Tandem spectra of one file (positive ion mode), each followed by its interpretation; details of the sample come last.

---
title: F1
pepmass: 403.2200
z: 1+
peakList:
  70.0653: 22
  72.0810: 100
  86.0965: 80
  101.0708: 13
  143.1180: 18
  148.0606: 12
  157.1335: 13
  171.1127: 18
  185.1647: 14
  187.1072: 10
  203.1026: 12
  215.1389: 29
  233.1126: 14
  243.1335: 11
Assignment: Ion formula probably C17H31N4O7+. RT = 38 s.
Assigned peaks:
- 243.1335 C11H19N2O4+
- 233.1126 C9H17N2O5+
- 215.1389 C10H19N2O3+
- 203.1026 C8H15N2O4+
- 187.1072 C8H15N2O3+
- 185.1647 C10H21N2O+
- 171.1127 C8H15N2O2+
- 157.1335 C8H17N2O+
- 148.0606 C5H10NO4+
- 143.1180 C7H15N2O+
- 101.0708 C4H9N2O+
- 86.0965 C5H12N+
- 72.0810 C4H10N+
- 70.0653 C4H8N+

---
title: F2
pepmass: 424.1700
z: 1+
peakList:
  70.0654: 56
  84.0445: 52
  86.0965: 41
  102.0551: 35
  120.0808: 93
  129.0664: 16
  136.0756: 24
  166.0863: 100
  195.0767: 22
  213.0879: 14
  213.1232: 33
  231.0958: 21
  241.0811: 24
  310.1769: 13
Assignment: [M+H]+ of C19H25N3O8; a weak lead is Glu-Glu-Phe, NC(CCC(=O)O)C(=O)NC(CCC(=O)O)C(=O)NC(Cc1ccccc1)C(=O)O or something close to it. Class: Polypeptides. RT = 92 s.
Possible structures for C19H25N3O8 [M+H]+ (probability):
- Glu-Glu-Phe, NC(CCC(=O)O)C(=O)NC(CCC(=O)O)C(=O)NC(Cc1ccccc1)C(=O)O 0.64
- none of these 0.36
Assigned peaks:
- 310.1769 C15H24N3O4+
- 241.0811 C10H13N2O5+
- 213.1232 C10H17N2O3+
- 213.0879 C9H13N2O4+
- 195.0767 C9H11N2O3+
- 166.0863 C9H12NO2+
- 136.0756 C8H10NO+
- 129.0664 C5H9N2O2+
- 120.0808 C8H10N+
- 102.0551 C4H8NO2+
- 86.0965 C5H12N+
- 84.0445 C4H6NO+
- 70.0654 C4H8N+

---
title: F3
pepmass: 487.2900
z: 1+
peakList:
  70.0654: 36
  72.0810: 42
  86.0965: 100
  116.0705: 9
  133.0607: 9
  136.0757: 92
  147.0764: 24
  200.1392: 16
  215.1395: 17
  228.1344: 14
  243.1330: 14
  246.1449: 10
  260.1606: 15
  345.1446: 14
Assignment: Ion formula probably C26H39N4O5+. Another ion of the same compound would help confirm this. RT = 99 s.
Assigned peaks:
- 345.1446 C18H21N2O5+
- 260.1606 C11H22N3O4+
- 246.1449 C10H20N3O4+
- 243.1330 C11H19N2O4+
- 228.1344 C10H18N3O3+
- 215.1395 C10H19N2O3+
- 200.1392 C9H18N3O2+
- 147.0764 C5H11N2O3+
- 136.0757 C8H10NO+
- 133.0607 C4H9N2O3+
- 116.0705 C5H10NO2+
- 86.0965 C5H12N+
- 72.0810 C4H10N+
- 70.0654 C4H8N+

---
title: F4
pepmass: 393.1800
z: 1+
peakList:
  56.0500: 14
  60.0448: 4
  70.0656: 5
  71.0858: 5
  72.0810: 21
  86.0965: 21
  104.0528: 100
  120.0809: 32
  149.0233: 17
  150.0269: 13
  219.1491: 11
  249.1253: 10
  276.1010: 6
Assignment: Tentative formulas, best first: C15H29N4O6S+, score 0.15. Small ions: 120.0809 C8H10N+, 86.0965 C5H12N+, 72.0810 C4H10N+, 56.0500 C3H6N+. RT = 74 s

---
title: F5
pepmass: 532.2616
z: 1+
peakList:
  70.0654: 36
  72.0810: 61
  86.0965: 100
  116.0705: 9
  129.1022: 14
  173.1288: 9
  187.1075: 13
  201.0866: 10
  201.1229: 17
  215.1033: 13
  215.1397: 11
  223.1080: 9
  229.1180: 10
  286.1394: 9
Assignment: Ion C22H38N5O10+, likely [M+H]+ of C22H37N5O10; structure open. This scan alone may not settle the call. RT = 95 s.
Assigned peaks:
- 286.1394 C12H20N3O5+
- 229.1180 C10H17N2O4+
- 223.1080 C11H15N2O3+
- 215.1397 C10H19N2O3+
- 215.1033 C9H15N2O4+
- 201.1229 C9H17N2O3+
- 201.0866 C8H13N2O4+
- 187.1075 C8H15N2O3+
- 173.1288 C8H17N2O2+
- 129.1022 C6H13N2O+
- 116.0705 C5H10NO2+
- 86.0965 C5H12N+
- 72.0810 C4H10N+
- 70.0654 C4H8N+

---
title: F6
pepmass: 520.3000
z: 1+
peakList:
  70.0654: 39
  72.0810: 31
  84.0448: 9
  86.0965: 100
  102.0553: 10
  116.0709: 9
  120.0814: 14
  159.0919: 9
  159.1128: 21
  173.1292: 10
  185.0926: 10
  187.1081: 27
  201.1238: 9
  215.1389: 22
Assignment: Tentative formulas, best first: C27H42N3O7+, score 0.18. Small ions: 159.0919 C10H11N2+, 120.0814 C8H10N+, 116.0709 C5H10NO2+, 102.0553 C4H8NO2+, 86.0965 C5H12N+, 84.0448 C4H6NO+, 72.0810 C4H10N+, 70.0654 C4H8N+. RT = 97 s

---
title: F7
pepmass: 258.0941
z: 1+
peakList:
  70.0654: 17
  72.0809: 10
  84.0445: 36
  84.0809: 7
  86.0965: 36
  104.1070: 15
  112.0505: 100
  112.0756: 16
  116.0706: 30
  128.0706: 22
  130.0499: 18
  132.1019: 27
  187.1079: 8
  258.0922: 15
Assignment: Ion formula probably C9H17NNaO6+. Another ion of the same compound would help confirm this. RT = 22 s.
Assigned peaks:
- 258.0922 precursor
- 132.1019 C6H14NO2+
- 130.0499 C5H8NO3+
- 128.0706 C6H10NO2+
- 116.0706 C5H10NO2+
- 112.0756 C6H10NO+
- 104.1070 C5H14NO+
- 86.0965 C5H12N+
- 84.0809 C5H10N+
- 84.0445 C4H6NO+
- 72.0809 C4H10N+
- 70.0654 C4H8N+

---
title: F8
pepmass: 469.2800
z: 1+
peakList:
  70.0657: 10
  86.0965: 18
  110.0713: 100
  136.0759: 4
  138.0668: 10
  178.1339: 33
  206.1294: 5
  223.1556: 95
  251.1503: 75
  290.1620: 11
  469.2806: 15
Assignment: Ion formula probably C26H37N4O4+. Another ion of the same compound would help confirm this. RT = 84 s.
Assigned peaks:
- 469.2806 precursor
- 290.1620 C16H22N2O3+•
- 251.1503 C12H19N4O2+
- 223.1556 C11H19N4O+
- 206.1294 C11H16N3O+
- 178.1339 C10H16N3+
- 138.0668 C6H8N3O+
- 136.0759 C8H10NO+
- 110.0713 C5H8N3+
- 86.0965 C5H12N+
- 70.0657 C4H8N+

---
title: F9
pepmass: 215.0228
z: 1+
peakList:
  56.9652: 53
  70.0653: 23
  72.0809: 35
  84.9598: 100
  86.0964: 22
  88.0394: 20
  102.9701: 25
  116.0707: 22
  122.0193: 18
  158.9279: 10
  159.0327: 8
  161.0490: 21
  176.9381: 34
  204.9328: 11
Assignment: Small ions: 88.0394 C3H6NO2+. RT = 69 s

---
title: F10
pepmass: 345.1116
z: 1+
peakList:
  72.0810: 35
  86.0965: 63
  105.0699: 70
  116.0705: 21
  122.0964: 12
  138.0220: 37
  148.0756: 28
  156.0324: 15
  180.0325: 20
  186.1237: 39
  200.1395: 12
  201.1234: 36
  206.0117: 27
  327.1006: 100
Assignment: Tentative formulas, best first: C14H21N2O6S+, score 0.11. Neutral losses: H2O to 327.1006. Small ions: 122.0964 C8H12N+, 116.0705 C5H10NO2+, 105.0699 C8H9+, 86.0965 C5H12N+, 72.0810 C4H10N+. RT = 96 s

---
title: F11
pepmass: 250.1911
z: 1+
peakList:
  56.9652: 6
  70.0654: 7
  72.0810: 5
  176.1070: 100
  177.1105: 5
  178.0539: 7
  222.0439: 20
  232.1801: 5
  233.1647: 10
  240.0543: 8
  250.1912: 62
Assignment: Ion C14H24N3O+, likely [M+H]+ of C14H23N3O; structure open. RT = 28 s.
Assigned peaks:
- 250.1912 precursor
- 233.1647 C14H21N2O+ loss of NH3
- 232.1801 C14H22N3+ loss of H2O
- 176.1070 C11H14NO+ loss of C3H10N2
- 72.0810 C4H10N+
- 70.0654 C4H8N+

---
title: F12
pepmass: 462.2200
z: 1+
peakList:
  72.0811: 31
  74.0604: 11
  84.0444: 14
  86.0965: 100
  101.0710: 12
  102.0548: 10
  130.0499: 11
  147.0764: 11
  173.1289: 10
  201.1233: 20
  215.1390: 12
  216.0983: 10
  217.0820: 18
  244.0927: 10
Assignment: Ion formula probably C18H32N5O9+. RT = 27 s.
Assigned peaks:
- 244.0927 C9H14N3O5+
- 217.0820 C8H13N2O5+
- 216.0983 C8H14N3O4+
- 215.1390 C10H19N2O3+
- 201.1233 C9H17N2O3+
- 173.1289 C8H17N2O2+
- 147.0764 C5H11N2O3+
- 130.0499 C5H8NO3+
- 102.0548 C4H8NO2+
- 101.0710 C4H9N2O+
- 86.0965 C5H12N+
- 84.0444 C4H6NO+
- 74.0604 C3H8NO+
- 72.0811 C4H10N+

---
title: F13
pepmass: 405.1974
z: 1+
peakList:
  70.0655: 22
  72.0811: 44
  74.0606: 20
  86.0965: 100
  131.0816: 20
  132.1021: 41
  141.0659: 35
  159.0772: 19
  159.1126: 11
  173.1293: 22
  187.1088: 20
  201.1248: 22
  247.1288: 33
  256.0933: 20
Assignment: Ion C16H29N4O8+, likely [M+H]+ of C16H28N4O8; structure open. Class: Polypeptides. RT = 63 s.
Assigned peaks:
- 256.0933 C10H14N3O5+
- 247.1288 C10H19N2O5+
- 187.1088 C8H15N2O3+
- 173.1293 C8H17N2O2+
- 159.1126 C7H15N2O2+
- 159.0772 C6H11N2O3+
- 141.0659 C6H9N2O2+
- 132.1021 C6H14NO2+
- 131.0816 C5H11N2O2+
- 86.0965 C5H12N+
- 74.0606 C3H8NO+
- 72.0811 C4H10N+
- 70.0655 C4H8N+

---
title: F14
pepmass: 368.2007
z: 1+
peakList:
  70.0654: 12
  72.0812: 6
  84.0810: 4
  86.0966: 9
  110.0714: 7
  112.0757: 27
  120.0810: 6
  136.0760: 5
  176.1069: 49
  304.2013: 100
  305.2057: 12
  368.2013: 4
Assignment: Small ions: 120.0810 C8H10N+, 112.0757 C6H10NO+, 86.0966 C5H12N+, 72.0812 C4H10N+, 70.0654 C4H8N+. RT = 90 s

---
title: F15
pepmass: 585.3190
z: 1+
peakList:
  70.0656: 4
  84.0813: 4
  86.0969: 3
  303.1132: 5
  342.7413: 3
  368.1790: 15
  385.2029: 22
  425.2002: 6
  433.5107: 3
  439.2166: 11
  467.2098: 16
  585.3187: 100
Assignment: Small ions: 86.0969 C5H12N+, 84.0813 C5H10N+, 70.0656 C4H8N+. RT = 56 s

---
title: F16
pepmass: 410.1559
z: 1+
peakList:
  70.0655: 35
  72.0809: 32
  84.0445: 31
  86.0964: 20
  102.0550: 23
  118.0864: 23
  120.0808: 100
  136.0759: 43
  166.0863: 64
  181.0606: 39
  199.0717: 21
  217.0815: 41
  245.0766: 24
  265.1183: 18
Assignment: [M+H]+ of C18H23N3O8; probably Glu-Asp-Phe, NC(CCC(=O)O)C(=O)NC(CC(=O)O)C(=O)NC(Cc1ccccc1)C(=O)O or a near isomer. Class: Polypeptides. RT = 86 s.
Possible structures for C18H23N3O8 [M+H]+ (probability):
- Glu-Asp-Phe, NC(CCC(=O)O)C(=O)NC(CC(=O)O)C(=O)NC(Cc1ccccc1)C(=O)O 0.72
- none of these 0.28
Assigned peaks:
- 265.1183 C13H17N2O4+
- 245.0766 C9H13N2O6+
- 217.0815 C8H13N2O5+
- 199.0717 C8H11N2O4+
- 181.0606 C8H9N2O3+
- 166.0863 C9H12NO2+
- 136.0759 C8H10NO+
- 120.0808 C8H10N+
- 118.0864 C5H12NO2+
- 102.0550 C4H8NO2+
- 86.0964 C5H12N+
- 84.0445 C4H6NO+
- 72.0809 C4H10N+
- 70.0655 C4H8N+

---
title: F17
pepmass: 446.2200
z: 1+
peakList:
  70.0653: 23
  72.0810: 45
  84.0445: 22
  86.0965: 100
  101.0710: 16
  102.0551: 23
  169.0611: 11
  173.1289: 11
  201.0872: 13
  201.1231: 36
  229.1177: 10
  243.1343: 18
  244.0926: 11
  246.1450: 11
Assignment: Small ions: 102.0551 C4H8NO2+, 101.0710 C4H9N2O+, 86.0965 C5H12N+, 84.0445 C4H6NO+, 72.0810 C4H10N+, 70.0653 C4H8N+. RT = 62 s

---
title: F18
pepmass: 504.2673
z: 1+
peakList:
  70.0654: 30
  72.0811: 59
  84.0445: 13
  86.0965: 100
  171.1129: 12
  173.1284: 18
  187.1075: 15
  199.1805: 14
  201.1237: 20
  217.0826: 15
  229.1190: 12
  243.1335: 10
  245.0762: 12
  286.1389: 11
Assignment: Small ions: 171.1129 C8H15N2O2+, 86.0965 C5H12N+, 84.0445 C4H6NO+, 72.0811 C4H10N+, 70.0654 C4H8N+. RT = 86 s

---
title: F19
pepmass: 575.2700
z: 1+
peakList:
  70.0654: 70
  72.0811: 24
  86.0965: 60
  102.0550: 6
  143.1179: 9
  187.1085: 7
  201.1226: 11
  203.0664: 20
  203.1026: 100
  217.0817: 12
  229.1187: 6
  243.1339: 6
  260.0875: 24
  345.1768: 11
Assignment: Small ions: 102.0550 C4H8NO2+, 86.0965 C5H12N+, 72.0811 C4H10N+, 70.0654 C4H8N+. RT = 91 s

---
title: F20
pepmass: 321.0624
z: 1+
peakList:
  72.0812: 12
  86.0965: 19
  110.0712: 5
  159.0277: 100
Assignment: [M+Na]+ of C11H14N4O4S; best candidate, uncertain: 5'-Methylthioinosine, CSCC1OC(n2cnc3c(=O)[nH]cnc32)C(O)C1O. RT = 69 s.
Possible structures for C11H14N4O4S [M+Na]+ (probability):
- 5'-Methylthioinosine, CSCC1OC(n2cnc3c(=O)[nH]cnc32)C(O)C1O 0.52
- CC1(n2cnc3c(=O)[nH]cnc32)OC(CO)C(O)C1S 0.05
- CSC1OC(Cn2cnc3c(=O)[nH]cnc32)C(O)C1O 0.04
- none of these 0.39
Assigned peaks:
- 159.0277 C5H4N4NaO+
- 110.0712 C5H8N3+
- 86.0965 C5H12N+
- 72.0812 C4H10N+

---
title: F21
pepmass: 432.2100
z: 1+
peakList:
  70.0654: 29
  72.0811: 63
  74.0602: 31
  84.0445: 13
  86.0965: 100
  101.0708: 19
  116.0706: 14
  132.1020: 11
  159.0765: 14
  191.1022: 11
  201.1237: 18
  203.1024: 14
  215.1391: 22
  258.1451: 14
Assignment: Ion formula probably C17H30N5O8+. This scan alone may not settle the call. RT = 48 s.
Assigned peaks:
- 258.1451 C11H20N3O4+
- 215.1391 C10H19N2O3+
- 203.1024 C8H15N2O4+
- 201.1237 C9H17N2O3+
- 191.1022 C7H15N2O4+
- 159.0765 C6H11N2O3+
- 132.1020 C6H14NO2+
- 116.0706 C5H10NO2+
- 101.0708 C4H9N2O+
- 86.0965 C5H12N+
- 84.0445 C4H6NO+
- 74.0602 C3H8NO+
- 72.0811 C4H10N+
- 70.0654 C4H8N+

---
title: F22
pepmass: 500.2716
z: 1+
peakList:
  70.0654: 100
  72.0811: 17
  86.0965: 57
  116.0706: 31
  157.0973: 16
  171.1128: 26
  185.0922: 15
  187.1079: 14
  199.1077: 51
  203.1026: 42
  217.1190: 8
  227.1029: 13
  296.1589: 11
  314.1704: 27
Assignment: Ion formula probably C22H38N5O8+. RT = 94 s.
Possible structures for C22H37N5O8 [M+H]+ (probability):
- CC(C)CC(N)C(=O)N1CCCC1C(=O)NC(CO)C(=O)NC(CO)C(=O)N1CCCC1C(=O)O 0.07
- CC(C)C(NC(=O)C(N)CO)C(=O)N1CCCC1C(=O)NC(C(=O)N1CCCC1C(=O)O)C(C)O (in silico) 0.05
- CC(C)CC(N)C(=O)N1CCCC1C(=O)NC(CCC(=O)O)C(=O)NC(C(=O)NCC=O)C(C)O 0.03
- none of these 0.85
Assigned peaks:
- 314.1704 C14H24N3O5+
- 296.1589 C14H22N3O4+
- 227.1029 C10H15N2O4+
- 217.1190 C9H17N2O4+
- 203.1026 C8H15N2O4+
- 199.1077 C9H15N2O3+
- 187.1079 C8H15N2O3+
- 185.0922 C8H13N2O3+
- 171.1128 C8H15N2O2+
- 157.0973 C7H13N2O2+
- 116.0706 C5H10NO2+
- 86.0965 C5H12N+
- 72.0811 C4H10N+
- 70.0654 C4H8N+

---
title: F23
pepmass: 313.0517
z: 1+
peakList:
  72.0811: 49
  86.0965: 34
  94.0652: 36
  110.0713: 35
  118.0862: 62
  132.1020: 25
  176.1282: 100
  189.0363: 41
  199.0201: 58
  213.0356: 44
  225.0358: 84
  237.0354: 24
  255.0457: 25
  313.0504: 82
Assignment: Small ions: 94.0652 C6H8N+, 86.0965 C5H12N+, 72.0811 C4H10N+. RT = 20 s

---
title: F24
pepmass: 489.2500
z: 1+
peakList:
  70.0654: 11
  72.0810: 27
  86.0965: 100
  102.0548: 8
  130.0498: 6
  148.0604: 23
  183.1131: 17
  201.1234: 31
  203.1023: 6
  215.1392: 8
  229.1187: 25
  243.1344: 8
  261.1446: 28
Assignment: Small ions: 130.0498 C5H8NO3+, 102.0548 C4H8NO2+, 86.0965 C5H12N+, 72.0810 C4H10N+, 70.0654 C4H8N+. RT = 81 s

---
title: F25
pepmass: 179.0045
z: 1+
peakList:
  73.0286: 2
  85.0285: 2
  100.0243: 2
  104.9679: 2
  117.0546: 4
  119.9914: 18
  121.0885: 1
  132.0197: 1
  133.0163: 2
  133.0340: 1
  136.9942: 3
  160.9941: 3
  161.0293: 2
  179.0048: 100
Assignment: Neutral losses: H2O to 160.9941, C2H2O to 136.9942. RT = 19 s

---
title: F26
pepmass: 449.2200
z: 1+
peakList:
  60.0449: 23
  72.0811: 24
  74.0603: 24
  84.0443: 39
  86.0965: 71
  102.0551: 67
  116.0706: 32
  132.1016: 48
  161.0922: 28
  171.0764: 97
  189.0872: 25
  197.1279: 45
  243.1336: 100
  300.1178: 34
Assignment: Small ions: 171.0764 C7H11N2O3+, 161.0922 C6H13N2O3+, 116.0706 C5H10NO2+, 102.0551 C4H8NO2+, 86.0965 C5H12N+, 84.0443 C4H6NO+, 74.0603 C3H8NO+, 72.0811 C4H10N+, 60.0449 C2H6NO+. RT = 77 s

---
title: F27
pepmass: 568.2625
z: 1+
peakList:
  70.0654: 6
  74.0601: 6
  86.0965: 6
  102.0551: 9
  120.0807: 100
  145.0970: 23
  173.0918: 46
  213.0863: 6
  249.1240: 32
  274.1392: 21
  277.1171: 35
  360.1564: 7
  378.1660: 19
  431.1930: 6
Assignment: Small ions: 173.0918 C7H13N2O3+, 145.0970 C6H13N2O2+, 120.0807 C8H10N+, 102.0551 C4H8NO2+, 86.0965 C5H12N+, 74.0601 C3H8NO+, 70.0654 C4H8N+. RT = 80 s

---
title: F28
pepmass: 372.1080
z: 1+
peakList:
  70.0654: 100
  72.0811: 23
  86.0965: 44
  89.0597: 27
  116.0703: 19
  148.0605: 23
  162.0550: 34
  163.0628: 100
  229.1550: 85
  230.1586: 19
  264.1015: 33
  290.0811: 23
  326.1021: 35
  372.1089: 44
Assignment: Neutral losses: CH2O2 to 326.1021. Small ions: 116.0703 C5H10NO2+, 89.0597 C4H9O2+, 86.0965 C5H12N+, 72.0811 C4H10N+, 70.0654 C4H8N+. RT = 87 s

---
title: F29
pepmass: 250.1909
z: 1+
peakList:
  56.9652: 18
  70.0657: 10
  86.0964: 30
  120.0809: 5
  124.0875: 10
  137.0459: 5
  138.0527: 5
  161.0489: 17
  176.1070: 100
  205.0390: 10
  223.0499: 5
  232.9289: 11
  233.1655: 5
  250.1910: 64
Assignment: Ion C14H24N3O+, likely [M+H]+ of C14H23N3O; structure open. RT = 72 s.
Assigned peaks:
- 250.1910 precursor
- 233.1655 C14H21N2O+ loss of NH3
- 176.1070 C11H14NO+ loss of C3H10N2
- 124.0875 C6H10N3+
- 120.0809 C8H10N+
- 86.0964 C5H12N+
- 70.0657 C4H8N+

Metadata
Source given for the study: environmental samples
Instrument: Q Exactive
Preparation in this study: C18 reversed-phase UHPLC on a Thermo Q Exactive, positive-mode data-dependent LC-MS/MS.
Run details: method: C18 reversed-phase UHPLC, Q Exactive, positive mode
Project: EMP 500 Metabolomics
